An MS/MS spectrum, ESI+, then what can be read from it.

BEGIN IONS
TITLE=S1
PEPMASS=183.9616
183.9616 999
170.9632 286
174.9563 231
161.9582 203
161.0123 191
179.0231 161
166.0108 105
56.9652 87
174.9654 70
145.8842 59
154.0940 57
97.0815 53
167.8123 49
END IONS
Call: Likely inorganic or metal-containing ion. tR 365 s.

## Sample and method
MS platform: Q Exactive HF
Method: positive mode LC-MS/MS, Q Exactive HF
Run type: blank
Title: DOM Interlab-LCMS 2021 - Lab24
Keywords: InterLab Study, DOM
Repository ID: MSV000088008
